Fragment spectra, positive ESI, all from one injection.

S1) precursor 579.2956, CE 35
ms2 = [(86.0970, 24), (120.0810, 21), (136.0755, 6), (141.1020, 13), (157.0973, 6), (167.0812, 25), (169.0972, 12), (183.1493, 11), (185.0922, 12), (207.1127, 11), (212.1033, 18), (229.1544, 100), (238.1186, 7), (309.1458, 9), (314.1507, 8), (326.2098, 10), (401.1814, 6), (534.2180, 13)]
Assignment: Small ions: 169.0972 C8H13N2O2+, 157.0973 C7H13N2O2+, 141.1020 C7H13N2O+, 136.0755 C8H10NO+, 120.0810 C8H10N+, 86.0970 C5H12N+. Formula: undetermined. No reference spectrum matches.

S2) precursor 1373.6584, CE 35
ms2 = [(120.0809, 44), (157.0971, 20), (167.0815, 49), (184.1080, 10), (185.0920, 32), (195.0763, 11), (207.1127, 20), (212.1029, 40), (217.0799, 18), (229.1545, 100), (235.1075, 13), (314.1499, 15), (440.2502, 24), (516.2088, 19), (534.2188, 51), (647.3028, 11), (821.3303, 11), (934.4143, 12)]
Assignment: Small ions: 167.0815 C8H11N2O2+, 157.0971 C7H13N2O2+, 120.0809 C8H10N+. Formula: undetermined. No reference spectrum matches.

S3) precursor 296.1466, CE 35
ms2 = [(70.0657, 1), (72.0814, 1), (81.0704, 1), (86.0971, 1), (91.0546, 1), (93.0704, 1), (95.0859, 1), (119.0855, 1), (131.0857, 1), (232.1698, 1), (250.1801, 2), (260.1649, 1), (266.1357, 6, "C12H21NNaO4+ (CH2O lost)"), (266.1676, 1), (268.1910, 1), (278.1360, 38, "C13H21NNaO4+ (H2O lost)"), (278.1750, 2), (296.1465, 100, "C13H23NNaO5+ (precursor)")]
Assignment: C13H23NNaO5+; most likely C13H23NO5 as [M+Na]+. No structure assigned.

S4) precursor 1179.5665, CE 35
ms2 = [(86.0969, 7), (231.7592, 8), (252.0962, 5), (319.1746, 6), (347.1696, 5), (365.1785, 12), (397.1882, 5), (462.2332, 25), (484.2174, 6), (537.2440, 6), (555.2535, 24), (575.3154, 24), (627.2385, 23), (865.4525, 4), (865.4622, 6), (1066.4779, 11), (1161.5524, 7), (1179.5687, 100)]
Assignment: Small ions: 86.0969 C5H12N+. Formula: undetermined. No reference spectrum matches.

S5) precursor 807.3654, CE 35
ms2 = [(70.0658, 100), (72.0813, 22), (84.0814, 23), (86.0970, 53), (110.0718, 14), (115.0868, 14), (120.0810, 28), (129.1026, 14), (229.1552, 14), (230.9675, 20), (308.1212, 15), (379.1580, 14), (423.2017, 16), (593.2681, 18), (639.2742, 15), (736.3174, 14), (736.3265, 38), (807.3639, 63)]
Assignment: Small ions: 129.1026 C6H13N2O+, 120.0810 C8H10N+, 115.0868 C5H11N2O+, 110.0718 C5H8N3+, 86.0970 C5H12N+, 72.0813 C4H10N+. Formula: undetermined. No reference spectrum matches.

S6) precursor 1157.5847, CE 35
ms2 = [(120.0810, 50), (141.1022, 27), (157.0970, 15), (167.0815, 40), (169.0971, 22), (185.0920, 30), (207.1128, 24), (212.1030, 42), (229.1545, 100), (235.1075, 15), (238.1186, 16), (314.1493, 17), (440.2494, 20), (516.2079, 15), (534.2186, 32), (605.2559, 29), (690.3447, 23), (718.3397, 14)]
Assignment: Small ions: 169.0971 C8H13N2O2+, 167.0815 C8H11N2O2+, 157.0970 C7H13N2O2+, 141.1022 C7H13N2O+, 120.0810 C8H10N+. Formula: undetermined. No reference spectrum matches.

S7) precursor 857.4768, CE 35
ms2 = [(70.0658, 100, "C4H8N+"), (72.0814, 15, "C4H10N+"), (86.0971, 17, "C5H12N+"), (120.0811, 14, "C8H10N+"), (141.1025, 7, "C7H13N2O+"), (169.0975, 9, "C8H13N2O2+"), (171.1496, 8, "C9H19N2O+"), (199.1081, 30, "C9H15N2O3+"), (199.1444, 10, "C10H19N2O2+"), (217.1339, 22, "C13H17N2O+"), (227.1028, 43, "C10H15N2O4+"), (229.1192, 8), (245.1295, 6, "C14H17N2O2+"), (270.1822, 6, "C13H24N3O3+"), (326.1714, 11, "C15H24N3O5+"), (344.1814, 36, "C15H26N3O6+"), (443.2481, 9), (491.2499, 6)]
Assignment: C42H65N8O11+; most likely C42H64N8O11 as [M+H]+. No structure assigned. Likely class: Carboxylic acids and derivatives.
Structure candidates for C42H64N8O11 [M+H]+, most likely first: CC(NC(=O)C(NC(=O)C(N)C(C)C)C(C)C)C(=O)N1CCCC1C(=O)NC(Cc1ccccc1)C(=O)N1CCCC1C(=O)NC(CCC(=O)O)C(=O)NC(C(=O)O)C(C)C (in silico), p=13%; something else, p=87%

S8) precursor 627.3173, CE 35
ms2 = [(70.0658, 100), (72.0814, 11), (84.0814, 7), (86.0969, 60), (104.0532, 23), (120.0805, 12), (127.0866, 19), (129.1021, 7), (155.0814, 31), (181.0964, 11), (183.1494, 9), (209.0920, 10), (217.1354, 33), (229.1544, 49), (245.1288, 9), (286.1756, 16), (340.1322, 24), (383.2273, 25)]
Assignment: Small ions: 155.0814 C7H11N2O2+, 129.1021 C6H13N2O+, 127.0866 C6H11N2O+, 120.0805 C8H10N+, 86.0969 C5H12N+. Formula: undetermined. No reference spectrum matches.

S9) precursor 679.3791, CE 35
ms2 = [(70.0658, 34, "C4H8N+"), (72.0815, 5, "C4H10N+"), (86.0969, 11, "C5H12N+"), (120.0810, 4, "C8H10N+"), (138.0524, 9, "C5H9NNaO2+"), (188.0681, 4, "C9H11NNaO2+"), (235.1052, 10, "C10H16N2NaO3+"), (239.1369, 4, "C10H20N2NaO3+"), (292.1987, 16, "C11H26N5O4+"), (334.1750, 4), (338.2061, 16, "C15H29N3NaO4+"), (382.1728, 10, "C16H24N5O6+"), (419.2627, 6), (433.2422, 5), (435.2571, 36), (486.3073, 4), (532.3102, 100, "C25H43N5NaO6+ (C9H9NO lost)"), (679.3782, 92, "C34H52N6NaO7+ (precursor)")]
Assignment: [M+Na]+ of C34H52N6O7; probably CC(C)C(N)C(=O)NC(C(=O)NC(C(=O)N1CCCC1C(=O)N1CCCC1C(=O)NC(Cc1ccccc1)C(=O)O)C(C)C)C(C)C or a near isomer. Likely class: Polypeptides.
Structure candidates for C34H52N6O7 [M+Na]+, most likely first: CC(C)C(N)C(=O)NC(C(=O)NC(C(=O)N1CCCC1C(=O)N1CCCC1C(=O)NC(Cc1ccccc1)C(=O)O)C(C)C)C(C)C, p=73%; something else, p=27%

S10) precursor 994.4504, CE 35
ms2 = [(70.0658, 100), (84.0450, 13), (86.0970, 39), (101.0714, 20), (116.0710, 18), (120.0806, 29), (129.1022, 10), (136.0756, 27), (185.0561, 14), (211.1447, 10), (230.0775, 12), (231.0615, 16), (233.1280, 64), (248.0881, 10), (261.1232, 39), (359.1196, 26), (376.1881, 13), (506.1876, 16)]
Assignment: Small ions: 136.0756 C8H10NO+, 129.1022 C6H13N2O+, 120.0806 C8H10N+, 116.0710 C5H10NO2+, 101.0714 C4H9N2O+, 86.0970 C5H12N+. Formula: undetermined. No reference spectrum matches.

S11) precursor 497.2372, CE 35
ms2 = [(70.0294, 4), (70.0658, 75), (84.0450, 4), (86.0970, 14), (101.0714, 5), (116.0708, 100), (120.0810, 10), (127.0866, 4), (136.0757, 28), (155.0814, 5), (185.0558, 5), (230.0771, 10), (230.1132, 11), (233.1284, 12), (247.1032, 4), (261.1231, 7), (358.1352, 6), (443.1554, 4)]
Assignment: Small ions: 155.0814 C7H11N2O2+, 136.0757 C8H10NO+, 120.0810 C8H10N+, 116.0708 C5H10NO2+, 101.0714 C4H9N2O+, 86.0970 C5H12N+. Formula: undetermined. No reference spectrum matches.

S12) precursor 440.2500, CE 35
ms2 = [(70.0658, 100, "C4H8N+"), (86.0969, 8, "C5H12N+"), (116.0707, 6, "C5H10NO2+"), (120.0810, 3), (125.0711, 6, "C6H9N2O+"), (136.0756, 3), (147.0762, 5, "C5H11N2O3+"), (167.0815, 18, "C8H11N2O2+"), (183.1490, 4), (184.0734, 9), (184.1082, 9, "C8H14N3O2+"), (195.0763, 10, "C9H11N2O3+"), (212.1028, 19, "C9H14N3O3+"), (229.1545, 48, "C11H21N2O3+"), (239.1391, 5, "C12H19N2O3+"), (244.1293, 7, "C10H18N3O4+ (C10H16N2O2 lost)"), (264.1336, 3), (309.1442, 8, "C15H21N2O5+ (C5H13N3O lost)")]
Assignment: Tentative composition C20H34N5O6+. This spectrum alone may not be enough to confirm it.
Structure candidates for C20H33N5O6 [M+H]+, most likely first: CC(C)C(NC(=O)C1CCCN1)C(=O)N1CCCC1C(=O)NC(CCC(N)=O)C(=O)O (in silico), p=8%; CC(C)C(N)C(=O)N1CCCC1C(=O)N1CCCC1C(=O)NC(CCC(N)=O)C(=O)O (in silico), p=3%; something else, p=89%

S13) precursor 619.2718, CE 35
ms2 = [(70.0658, 100, "C4H8N+"), (86.0970, 12, "C5H12N+"), (120.0810, 59, "C8H10N+"), (139.0863, 12, "C7H11N2O+"), (141.1027, 5, "C7H13N2O+"), (157.0973, 22, "C7H13N2O2+"), (167.0814, 42, "C8H11N2O2+"), (169.0972, 6, "C8H13N2O2+"), (171.0767, 5, "C7H11N2O3+"), (185.0918, 27, "C8H13N2O3+"), (207.1128, 20, "C11H15N2O2+"), (217.0803, 10), (231.1133, 5, "C13H15N2O2+"), (235.1077, 7, "C12H15N2O3+"), (314.1490, 9), (415.1978, 9), (433.2143, 8), (548.2346, 5, "C25H34N5O9+ (C3H5NO lost)")]
Assignment: Tentative composition C28H39N6O10+.

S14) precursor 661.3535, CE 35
ms2 = [(70.0658, 37, "C4H8N+"), (86.0970, 17, "C5H12N+"), (120.0809, 8, "C8H10N+"), (136.0757, 11, "C8H10NO+"), (306.1057, 28), (336.1892, 13), (350.1321, 26), (359.1684, 14), (403.1947, 18), (405.1736, 31, "C14H25N6O8+"), (449.2010, 55, "C19H30N4NaO7+"), (449.2729, 9), (458.2368, 10), (502.2637, 19, "C23H37N5NaO6+ (C7H13NO3 lost)"), (504.2424, 19, "C22H35N5NaO7+ (C8H15NO2 lost)"), (548.2686, 68, "C24H39N5NaO8+ (C6H11NO lost)"), (617.3272, 11, "C28H46N6NaO8+ (C2H4O lost)"), (661.3521, 100, "C30H50N6NaO9+ (precursor)")]
Assignment: Tentative composition C30H50N6NaO9+. Another ion of the same compound would help confirm this.

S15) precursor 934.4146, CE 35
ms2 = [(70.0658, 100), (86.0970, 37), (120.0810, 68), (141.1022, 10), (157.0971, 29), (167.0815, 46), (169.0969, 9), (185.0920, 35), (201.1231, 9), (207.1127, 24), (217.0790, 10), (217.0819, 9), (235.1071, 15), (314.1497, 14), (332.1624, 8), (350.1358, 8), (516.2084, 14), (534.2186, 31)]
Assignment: Small ions: 169.0969 C8H13N2O2+, 167.0815 C8H11N2O2+, 157.0971 C7H13N2O2+, 141.1022 C7H13N2O+, 120.0810 C8H10N+, 86.0970 C5H12N+. Formula: undetermined. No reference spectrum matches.

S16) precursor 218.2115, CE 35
ms2 = [(57.0706, 3, "C4H9+ (C8H19NO2 lost)"), (70.0658, 5, "C4H8N+ (C8H20O2 lost)"), (71.0862, 3, "C5H11+ (C7H17NO2 lost)"), (88.0762, 14, "C4H10NO+ (C8H18O lost)"), (102.0917, 5, "C5H12NO+ (C7H16O lost)"), (106.0866, 10, "C4H12NO2+ (C8H16 lost)"), (156.1747, 1), (174.1852, 1, "C10H24NO+ (C2H4O lost)"), (194.9410, 1), (200.2008, 10, "C12H26NO+ (H2O lost)"), (218.2113, 100, "C12H28NO2+ (precursor)")]
Assignment: [M+H]+ of C12H27NO2; best candidate, uncertain: 2-[2-hydroxyethyl(octyl)amino]ethanol, CCCCCCCCN(CCO)CCO. Likely class: Organonitrogen compounds.
Structure candidates, most likely first: 2-[2-hydroxyethyl(octyl)amino]ethanol, CCCCCCCCN(CCO)CCO as [M+H]+, p=60%; Dodecanoic acid, CCCCCCCCCCCC(=O)O as [M+NH4]+, p=7%; something else, p=33%

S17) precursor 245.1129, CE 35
ms2 = [(70.0342, 3), (70.0658, 100, "C4H8N+ (C6H9NO5 lost)"), (70.0954, 2), (70.0988, 2), (84.0813, 1), (86.0970, 3), (120.0810, 1), (148.0604, 2), (245.1127, 11, "C10H17N2O5+ (precursor)")]
Assignment: Tentatively Prolylglutamic acid, O=C(O)CCC(NC(=O)C1CCCN1)C(=O)O or a related isomer (C10H16N2O5, [M+H]+). Likely class: Carboxylic acids and derivatives.
Structure candidates for C10H16N2O5 [M+H]+, most likely first: Prolylglutamic acid, O=C(O)CCC(NC(=O)C1CCCN1)C(=O)O, p=52%; something else, p=48%

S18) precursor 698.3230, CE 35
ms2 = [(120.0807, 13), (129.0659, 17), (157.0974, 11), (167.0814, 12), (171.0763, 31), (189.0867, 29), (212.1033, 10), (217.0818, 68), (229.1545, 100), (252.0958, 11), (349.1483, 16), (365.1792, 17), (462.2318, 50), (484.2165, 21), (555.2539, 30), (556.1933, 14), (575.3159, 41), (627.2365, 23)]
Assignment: Small ions: 171.0763 C7H11N2O3+, 167.0814 C8H11N2O2+, 157.0974 C7H13N2O2+, 129.0659 C5H9N2O2+, 120.0807 C8H10N+. Formula: undetermined. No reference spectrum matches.

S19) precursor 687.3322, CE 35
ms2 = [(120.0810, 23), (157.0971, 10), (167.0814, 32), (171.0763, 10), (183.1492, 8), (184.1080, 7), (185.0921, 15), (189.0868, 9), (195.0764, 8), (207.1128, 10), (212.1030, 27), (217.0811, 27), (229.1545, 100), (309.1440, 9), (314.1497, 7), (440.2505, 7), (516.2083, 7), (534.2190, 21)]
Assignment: Small ions: 171.0763 C7H11N2O3+, 167.0814 C8H11N2O2+, 157.0971 C7H13N2O2+, 120.0810 C8H10N+. Formula: undetermined. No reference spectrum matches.

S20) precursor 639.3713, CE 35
ms2 = [(70.0658, 93, "C4H8N+"), (72.0814, 22, "C4H10N+"), (86.0970, 7, "C5H12N+"), (169.1335, 100, "C9H17N2O+"), (195.0764, 5, "C9H11N2O3+"), (197.1284, 23, "C10H17N2O2+"), (230.9482, 3), (231.1700, 7, "C11H23N2O3+"), (264.1349, 3), (266.1136, 10, "C12H16N3O4+"), (268.2024, 4), (282.1452, 4), (292.1288, 21, "C14H18N3O4+"), (296.1967, 5, "C15H26N3O3+"), (310.1393, 27, "C14H20N3O5+"), (381.2129, 31), (409.2077, 20, "C19H29N4O6+"), (427.2915, 3)]
Assignment: Tentative composition C30H51N6O9+.

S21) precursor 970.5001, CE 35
ms2 = [(70.0658, 100, "C4H8N+"), (72.0815, 17, "C4H10N+"), (84.0814, 11, "C5H10N+"), (86.0969, 36, "C5H12N+"), (110.0716, 9, "C5H8N3+"), (120.0811, 10, "C8H10N+"), (125.0715, 21, "C6H9N2O+"), (129.1025, 9, "C6H13N2O+"), (130.0658, 11, "C9H8N+"), (155.0817, 16, "C7H11N2O2+"), (159.0920, 20, "C10H11N2+"), (183.1492, 10, "C10H19N2O+"), (185.1655, 14, "C10H21N2O+"), (256.1443, 25, "C15H18N3O+"), (284.1306, 8), (284.1407, 13), (399.1654, 24, "C19H27O9+"), (644.3043, 15)]
Assignment: C45H68N11O13+; most likely C45H67N11O13 as [M+H]+. No structure assigned.

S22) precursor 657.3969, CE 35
ms2 = [(70.0658, 100, "C4H8N+"), (72.0814, 22, "C4H10N+"), (86.0970, 10, "C5H12N+"), (98.0604, 9, "C5H8NO+"), (110.0715, 3), (120.0810, 8, "C8H10N+"), (126.0552, 10, "C6H8NO2+"), (166.0866, 4, "C9H12NO2+"), (167.1180, 4), (169.1336, 9, "C9H17N2O+"), (171.1492, 21, "C9H19N2O+"), (195.1125, 6, "C10H15N2O2+"), (197.1284, 9, "C10H17N2O2+"), (199.1441, 19, "C10H19N2O2+"), (263.1388, 98, "C14H19N2O3+"), (296.1964, 3), (360.1913, 99), (459.2598, 4)]
Assignment: Tentatively CC(C)C(N)C(=O)NC(C(=O)NC(C(=O)N1CCCC1C(=O)N1CCCC1C(=O)NC(Cc1ccccc1)C(=O)O)C(C)C)C(C)C or a related isomer (C34H52N6O7, [M+H]+). Likely class: Polypeptides.
Structure candidates for C34H52N6O7 [M+H]+, most likely first: CC(C)C(N)C(=O)NC(C(=O)NC(C(=O)N1CCCC1C(=O)N1CCCC1C(=O)NC(Cc1ccccc1)C(=O)O)C(C)C)C(C)C, p=68%; something else, p=32%

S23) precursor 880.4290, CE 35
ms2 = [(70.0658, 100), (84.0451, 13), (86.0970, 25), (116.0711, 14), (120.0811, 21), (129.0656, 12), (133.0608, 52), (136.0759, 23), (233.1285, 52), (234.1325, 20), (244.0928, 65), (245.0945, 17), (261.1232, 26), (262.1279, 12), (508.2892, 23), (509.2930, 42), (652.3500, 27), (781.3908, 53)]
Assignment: C43H59N8O12+; most likely C43H58N8O12 as [M+H]+. No structure assigned. The selected precursor is its M+1 isotope peak.

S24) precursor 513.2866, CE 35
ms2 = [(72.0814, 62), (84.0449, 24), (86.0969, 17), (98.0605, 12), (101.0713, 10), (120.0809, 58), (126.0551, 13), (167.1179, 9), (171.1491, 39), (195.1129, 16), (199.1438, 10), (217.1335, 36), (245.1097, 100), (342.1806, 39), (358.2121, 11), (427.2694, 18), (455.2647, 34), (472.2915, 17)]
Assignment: Small ions: 171.1491 C9H19N2O+, 167.1179 C9H15N2O+, 126.0551 C6H8NO2+, 120.0809 C8H10N+, 101.0713 C4H9N2O+, 98.0605 C5H8NO+, 86.0969 C5H12N+, 84.0449 C4H6NO+. Formula: undetermined. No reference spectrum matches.

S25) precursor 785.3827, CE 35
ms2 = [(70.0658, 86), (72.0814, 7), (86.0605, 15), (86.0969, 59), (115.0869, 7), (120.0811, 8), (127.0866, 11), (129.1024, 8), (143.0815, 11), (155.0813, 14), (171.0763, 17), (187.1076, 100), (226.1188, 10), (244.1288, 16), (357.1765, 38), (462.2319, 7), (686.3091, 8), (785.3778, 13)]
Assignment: Small ions: 171.0763 C7H11N2O3+, 155.0813 C7H11N2O2+, 143.0815 C6H11N2O2+, 129.1024 C6H13N2O+, 127.0866 C6H11N2O+, 120.0811 C8H10N+, 115.0869 C5H11N2O+, 86.0969 C5H12N+, 86.0605 C4H8NO+. Formula: undetermined. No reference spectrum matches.
